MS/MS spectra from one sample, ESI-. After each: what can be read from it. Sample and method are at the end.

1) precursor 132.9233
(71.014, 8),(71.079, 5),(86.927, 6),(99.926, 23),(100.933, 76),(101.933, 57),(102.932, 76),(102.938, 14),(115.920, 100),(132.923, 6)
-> Likely inorganic or metal-containing ion. Retention time: 471 s. Energy setting: 35.

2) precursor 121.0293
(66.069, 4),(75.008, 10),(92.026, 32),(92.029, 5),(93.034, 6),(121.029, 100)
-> Tentatively 4-hydroxybenzaldehyde, O=Cc1ccc(O)cc1 or a related isomer (C7H6O2, [M-H]-). Retention time: 471 s. Energy setting: 35.
Possible structures for C7H6O2 [M-H]- (probability): 4-hydroxybenzaldehyde, O=Cc1ccc(O)cc1: 49% | 3-Hydroxybenzaldehyde, O=Cc1cccc(O)c1: 18% | 3-(hydroxymethylidene)cyclopenta-1,4-diene-1-carbaldehyde, O=CC1=CC(=CO)C=C1: 4% | not listed: 29%
Fragment ions: 121.029 = C7H5O2- (precursor) | 93.034 = C6H5O- (loss of CO) | 92.026 = C6H4O-•

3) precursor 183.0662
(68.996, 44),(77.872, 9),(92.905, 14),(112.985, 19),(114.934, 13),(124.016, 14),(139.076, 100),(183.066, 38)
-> Ion C9H11O4-, likely [M-H]- of C9H12O4; structure open. Retention time: 471 s. Energy setting: 35.
Possible structures for C9H12O4 [M-H]- (probability): bicyclo[2.2.1]heptane-2,3-dicarboxylic acid, O=C(O)C1C2CCC(C2)C1C(=O)O: 15% | not listed: 85%
Fragment ions: 183.066 = C9H11O4- (precursor) | 139.076 = C8H11O2- (loss of CO2) | 124.016 = C6H4O3-•

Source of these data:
Organism: Homo sapiens
MS platform: Thermo Fusion Tribrid Orbitrap
Preparation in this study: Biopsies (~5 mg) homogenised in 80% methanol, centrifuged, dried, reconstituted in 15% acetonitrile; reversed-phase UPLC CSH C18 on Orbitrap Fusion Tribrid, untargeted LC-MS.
Clinical group: ulcerative colitis
Material: colon biopsy
Treatment: before FMT-AID
Run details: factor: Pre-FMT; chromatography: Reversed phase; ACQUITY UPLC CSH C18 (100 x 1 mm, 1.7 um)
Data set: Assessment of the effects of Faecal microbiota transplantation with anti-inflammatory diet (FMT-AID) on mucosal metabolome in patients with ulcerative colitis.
